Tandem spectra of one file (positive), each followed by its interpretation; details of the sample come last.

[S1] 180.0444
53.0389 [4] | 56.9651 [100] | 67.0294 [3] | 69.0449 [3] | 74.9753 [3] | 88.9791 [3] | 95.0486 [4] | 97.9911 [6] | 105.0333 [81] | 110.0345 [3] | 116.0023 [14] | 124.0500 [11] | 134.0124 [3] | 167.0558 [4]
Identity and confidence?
Reads as calcium adduct ion (CaC6H10N3O+). (p = 0.90). RT = 7.4 min

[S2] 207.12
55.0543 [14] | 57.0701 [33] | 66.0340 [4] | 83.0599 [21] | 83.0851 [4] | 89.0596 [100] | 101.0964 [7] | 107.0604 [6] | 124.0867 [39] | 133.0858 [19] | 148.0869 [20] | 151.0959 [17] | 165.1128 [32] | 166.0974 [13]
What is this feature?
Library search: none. No confident formula. Small ions: 133.0858 C6H13O3+, 124.0867 C6H10N3+, 83.0599 C4H7N2+, 57.0701 C4H9+, 55.0543 C4H7+. Commonly read as 133.0858 (polyethylene glycol unit), though other structures fit. RT = 7.5 min

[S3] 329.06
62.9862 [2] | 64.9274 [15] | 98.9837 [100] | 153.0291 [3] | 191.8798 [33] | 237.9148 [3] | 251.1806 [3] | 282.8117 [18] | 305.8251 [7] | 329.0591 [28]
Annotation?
Reads as inorganic or metal-containing ion. (p = 0.65). RT = 7.5 min

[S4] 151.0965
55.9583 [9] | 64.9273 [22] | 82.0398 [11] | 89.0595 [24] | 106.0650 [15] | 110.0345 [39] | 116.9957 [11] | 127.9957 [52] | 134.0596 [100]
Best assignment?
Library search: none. No confident formula. Small ions: 106.0650 C7H8N+, 89.0595 C4H9O2+, 82.0398 C3H4N3+. Commonly read as 89.0595 (polyethylene glycol unit), though other structures fit. RT = 8.2 min

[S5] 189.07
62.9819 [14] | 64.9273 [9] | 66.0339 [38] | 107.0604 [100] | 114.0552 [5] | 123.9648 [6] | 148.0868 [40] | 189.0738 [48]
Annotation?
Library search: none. No confident formula. Small ions: 66.0339 C4H4N+. RT = 8.4 min

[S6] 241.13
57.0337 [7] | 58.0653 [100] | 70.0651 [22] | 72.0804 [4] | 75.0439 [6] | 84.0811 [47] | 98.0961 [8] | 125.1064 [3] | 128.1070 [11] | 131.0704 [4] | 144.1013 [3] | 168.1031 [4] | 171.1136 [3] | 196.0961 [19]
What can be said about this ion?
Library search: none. No confident formula. Small ions: 128.1070 C7H14NO+, 98.0961 C6H12N+, 84.0811 C5H10N+, 75.0439 C3H7O2+, 70.0651 C4H8N+, 58.0653 C3H8N+, 57.0337 C3H5O+. Commonly read as 84.0811 (lysine or pipecolate immonium), 70.0651 (proline immonium), though other structures fit. RT = 8.7 min

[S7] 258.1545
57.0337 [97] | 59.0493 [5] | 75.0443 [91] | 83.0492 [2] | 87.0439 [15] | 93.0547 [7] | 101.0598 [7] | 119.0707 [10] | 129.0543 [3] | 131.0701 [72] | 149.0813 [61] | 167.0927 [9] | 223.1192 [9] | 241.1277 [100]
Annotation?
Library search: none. No confident formula. Small ions: 167.0927 C7H11N4O+, 93.0547 C3H9O3+, 57.0337 C3H5O+. RT = 9.0 min

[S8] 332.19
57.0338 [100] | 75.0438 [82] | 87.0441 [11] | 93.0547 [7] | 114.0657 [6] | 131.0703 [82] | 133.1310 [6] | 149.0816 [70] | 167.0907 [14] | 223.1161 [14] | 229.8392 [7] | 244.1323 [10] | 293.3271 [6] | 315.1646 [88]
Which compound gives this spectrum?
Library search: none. No confident formula. Small ions: 131.0703 C6H11O3+, 114.0657 C4H8N3O+, 93.0547 C3H9O3+, 87.0441 C4H7O2+, 75.0438 C3H7O2+, 57.0338 C3H5O+. RT = 9.1 min

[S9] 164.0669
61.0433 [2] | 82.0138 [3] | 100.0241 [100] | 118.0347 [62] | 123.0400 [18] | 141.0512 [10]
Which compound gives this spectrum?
Reads as magnesium adduct ion (MgC6H10N3O+). (p = 0.56). RT = 9.7 min

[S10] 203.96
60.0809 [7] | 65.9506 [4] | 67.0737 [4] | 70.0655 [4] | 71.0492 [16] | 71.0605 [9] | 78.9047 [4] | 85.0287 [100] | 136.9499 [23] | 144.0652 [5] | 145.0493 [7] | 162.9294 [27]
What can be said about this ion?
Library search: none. No confident formula. RT = 9.8 min

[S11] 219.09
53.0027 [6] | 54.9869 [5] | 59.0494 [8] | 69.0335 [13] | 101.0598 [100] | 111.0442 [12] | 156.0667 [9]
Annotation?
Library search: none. No confident formula. Small ions: 111.0442 C6H7O2+, 101.0598 C5H9O2+, 69.0335 C4H5O+, 59.0494 C3H7O+. RT = 11.0 min

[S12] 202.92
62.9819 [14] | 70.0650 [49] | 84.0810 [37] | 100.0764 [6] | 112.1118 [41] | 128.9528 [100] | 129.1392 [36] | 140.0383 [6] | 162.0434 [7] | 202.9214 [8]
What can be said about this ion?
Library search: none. No confident formula. RT = 11.0 min

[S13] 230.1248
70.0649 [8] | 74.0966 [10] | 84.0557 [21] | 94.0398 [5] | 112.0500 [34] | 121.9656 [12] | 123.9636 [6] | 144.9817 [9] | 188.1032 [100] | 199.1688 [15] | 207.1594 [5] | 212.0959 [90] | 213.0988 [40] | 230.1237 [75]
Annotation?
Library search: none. No confident formula. Small ions: 112.0500 C4H6N3O+, 94.0398 C4H4N3+, 84.0557 C3H6N3+, 74.0966 C4H12N+, 70.0649 C4H8N+. RT = 11.4 min

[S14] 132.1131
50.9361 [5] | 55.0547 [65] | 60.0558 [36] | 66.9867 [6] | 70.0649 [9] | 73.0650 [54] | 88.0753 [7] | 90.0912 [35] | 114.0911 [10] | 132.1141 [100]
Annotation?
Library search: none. No confident formula. Small ions: 90.0912 C4H12NO+, 88.0753 C4H10NO+, 73.0650 C4H9O+, 70.0649 C4H8N+, 55.0547 C4H7+. RT = 11.7 min

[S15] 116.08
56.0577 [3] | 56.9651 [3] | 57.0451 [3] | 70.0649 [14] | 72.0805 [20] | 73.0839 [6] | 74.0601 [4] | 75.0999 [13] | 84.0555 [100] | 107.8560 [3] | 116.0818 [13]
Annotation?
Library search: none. No confident formula. Small ions: 84.0555 C3H6N3+, 72.0805 C4H10N+, 70.0649 C4H8N+. RT = 13.1 min

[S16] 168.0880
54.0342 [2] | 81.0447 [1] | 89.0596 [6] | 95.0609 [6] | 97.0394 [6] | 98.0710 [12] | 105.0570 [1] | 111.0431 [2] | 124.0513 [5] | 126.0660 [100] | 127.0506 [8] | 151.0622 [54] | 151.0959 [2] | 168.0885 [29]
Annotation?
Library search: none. No confident formula. Small ions: 127.0506 C5H7N2O2+, 126.0660 C5H8N3O+, 98.0710 C4H8N3+, 97.0394 C4H5N2O+, 95.0609 C5H7N2+, 89.0596 C4H9O2+. RT = 14.3 min

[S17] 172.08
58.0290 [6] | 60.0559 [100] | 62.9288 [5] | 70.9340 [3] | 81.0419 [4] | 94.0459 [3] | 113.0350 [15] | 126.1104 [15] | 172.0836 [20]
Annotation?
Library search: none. No confident formula. Small ions: 58.0290 C2H4NO+. RT = 16.4 min

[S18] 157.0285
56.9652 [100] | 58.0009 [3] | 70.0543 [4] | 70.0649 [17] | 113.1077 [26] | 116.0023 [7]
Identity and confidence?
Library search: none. No confident formula. RT = 22.9 min

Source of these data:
Sample origin: Homo sapiens
Acquired on: Q Exactive
Study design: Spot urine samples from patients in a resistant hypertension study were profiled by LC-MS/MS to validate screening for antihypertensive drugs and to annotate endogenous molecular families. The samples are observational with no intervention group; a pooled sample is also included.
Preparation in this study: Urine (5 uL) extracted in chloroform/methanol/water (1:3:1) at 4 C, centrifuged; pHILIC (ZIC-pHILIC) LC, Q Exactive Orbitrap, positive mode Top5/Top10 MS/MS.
Extract: chloroform/methanol/water (1:3:1)
Smoking: NonSmoker
Material: urine
Method: pHILIC, Q Exactive, positive mode MS/MS
Clinical group: resistant hypertension patients
Study: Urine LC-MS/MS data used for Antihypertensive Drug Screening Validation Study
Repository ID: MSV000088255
